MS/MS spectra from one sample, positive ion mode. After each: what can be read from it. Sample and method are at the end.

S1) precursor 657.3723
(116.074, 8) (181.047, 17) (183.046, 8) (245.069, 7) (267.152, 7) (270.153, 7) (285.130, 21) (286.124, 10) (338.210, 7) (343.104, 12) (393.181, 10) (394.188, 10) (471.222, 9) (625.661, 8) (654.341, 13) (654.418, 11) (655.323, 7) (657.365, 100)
Ion formula probably C28H58NaO15+. This ion alone may not settle the call. Retention time: 3.0 min.

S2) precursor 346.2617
(150.099, 10) (155.105, 15) [C9H15O2+] (156.109, 11) (161.136, 11) (164.078, 14) (193.157, 20) (211.132, 11) (211.167, 45) [C13H23O2+] (212.167, 15) (233.187, 19) [C16H25O+] (257.192, 11) (275.200, 34) [C18H27O2+ loss of H9NO3] (293.209, 51) [C18H29O3+ loss of 2 H2O + NH3] (308.218, 16) (310.237, 28) [C18H32NO3+ loss of 2 H2O] (311.221, 100) [C18H31O4+ loss of H2O + NH3] (312.223, 23) (329.250, 13)
Ion formula probably C18H36NO5+. This scan alone may not settle the call. Retention time: 3.8 min.

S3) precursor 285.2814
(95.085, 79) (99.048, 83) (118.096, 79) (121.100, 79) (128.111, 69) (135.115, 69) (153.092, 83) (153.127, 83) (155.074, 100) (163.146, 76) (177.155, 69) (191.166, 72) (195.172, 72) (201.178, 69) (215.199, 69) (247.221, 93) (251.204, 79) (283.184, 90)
Ion formula probably C18H37O2+. This scan alone may not settle the call. Retention time: 5.5 min.

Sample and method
Organism: Homo sapiens
MS platform: maXis
Study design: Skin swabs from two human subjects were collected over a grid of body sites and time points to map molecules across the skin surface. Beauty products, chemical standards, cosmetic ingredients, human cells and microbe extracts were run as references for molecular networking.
Material: skin swab
Project: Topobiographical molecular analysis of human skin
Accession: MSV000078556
